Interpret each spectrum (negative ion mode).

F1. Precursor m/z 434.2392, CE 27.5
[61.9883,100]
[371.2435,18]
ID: Ion formula probably C20H36NO9-. (p = 0.54).

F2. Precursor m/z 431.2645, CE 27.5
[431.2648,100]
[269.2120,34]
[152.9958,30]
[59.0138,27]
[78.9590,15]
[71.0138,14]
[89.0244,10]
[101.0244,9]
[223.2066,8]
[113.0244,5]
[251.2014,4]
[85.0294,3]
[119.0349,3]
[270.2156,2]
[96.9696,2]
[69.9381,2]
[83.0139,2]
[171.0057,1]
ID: Ion C22H39O8-, likely [M-H]- of C22H40O8; structure open.

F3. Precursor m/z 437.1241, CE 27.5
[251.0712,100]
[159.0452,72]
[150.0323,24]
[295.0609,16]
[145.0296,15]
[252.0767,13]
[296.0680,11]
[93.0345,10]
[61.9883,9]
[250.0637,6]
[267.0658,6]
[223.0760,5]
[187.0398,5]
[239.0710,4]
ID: Ion formula probably C24H21O8-.

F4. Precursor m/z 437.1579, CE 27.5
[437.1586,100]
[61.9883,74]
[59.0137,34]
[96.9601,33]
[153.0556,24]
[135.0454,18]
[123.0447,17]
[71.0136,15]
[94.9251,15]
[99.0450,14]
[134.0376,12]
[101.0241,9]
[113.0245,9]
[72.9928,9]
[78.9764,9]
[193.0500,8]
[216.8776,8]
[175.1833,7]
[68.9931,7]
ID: Small ions: 113.0245 C5H5O3-, 99.0450 C5H7O2-, 71.0136 C3H3O2-, 59.0137 C2H3O2-.

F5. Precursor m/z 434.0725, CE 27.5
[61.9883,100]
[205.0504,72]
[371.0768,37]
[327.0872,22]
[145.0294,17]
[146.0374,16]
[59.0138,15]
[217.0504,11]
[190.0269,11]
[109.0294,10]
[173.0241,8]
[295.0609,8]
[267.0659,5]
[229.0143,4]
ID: Small ions: 109.0294 C6H5O2-, 59.0138 C2H3O2-.

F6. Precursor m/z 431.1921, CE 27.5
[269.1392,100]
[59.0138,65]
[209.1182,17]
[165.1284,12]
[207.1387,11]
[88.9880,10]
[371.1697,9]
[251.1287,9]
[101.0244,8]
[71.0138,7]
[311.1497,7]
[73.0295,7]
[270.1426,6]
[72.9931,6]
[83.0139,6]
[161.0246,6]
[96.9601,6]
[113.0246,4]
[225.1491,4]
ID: Ion C20H31O10-, likely [M-H]- of C20H32O10; structure open.

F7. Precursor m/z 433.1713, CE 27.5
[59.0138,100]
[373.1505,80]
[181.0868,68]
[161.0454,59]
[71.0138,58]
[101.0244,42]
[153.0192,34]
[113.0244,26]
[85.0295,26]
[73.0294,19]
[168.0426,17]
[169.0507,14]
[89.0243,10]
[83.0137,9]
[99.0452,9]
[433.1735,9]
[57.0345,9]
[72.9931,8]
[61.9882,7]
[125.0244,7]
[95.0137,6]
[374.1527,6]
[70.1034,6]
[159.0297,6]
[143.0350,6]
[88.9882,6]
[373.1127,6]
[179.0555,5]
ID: Ion C19H29O11-, likely [M+CH3COO]- of C17H26O9; structure open. (p = 0.80).
Fragment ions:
  57.0345 C3H5O-
  59.0138 C2H3O2-
  71.0138 C3H3O2-
  72.9931 C2HO3-
  73.0294 C3H5O2-
  83.0137 C4H3O2-
  85.0295 C4H5O2-
  88.9882 C2HO4-
  89.0243 C3H5O3-
  95.0137 C5H3O2-
  99.0452 C5H7O2-
  101.0244 C4H5O3-
  113.0244 C5H5O3-
  125.0244 C6H5O3-
  143.0350 C6H7O4-
  153.0192 C7H5O4-
  159.0297 C6H7O5-
  161.0454 C6H9O5-
  168.0426 C8H8O4-•
  169.0507 C8H9O4-
  181.0868 C10H13O3-
  433.1735 C19H29O11- precursor

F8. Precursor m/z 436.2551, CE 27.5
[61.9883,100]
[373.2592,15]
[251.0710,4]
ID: Formula candidates: C20H38NO9- 0.56.

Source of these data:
Source given for the study: Canna indica
Mass spectrometer: Q Exactive
Data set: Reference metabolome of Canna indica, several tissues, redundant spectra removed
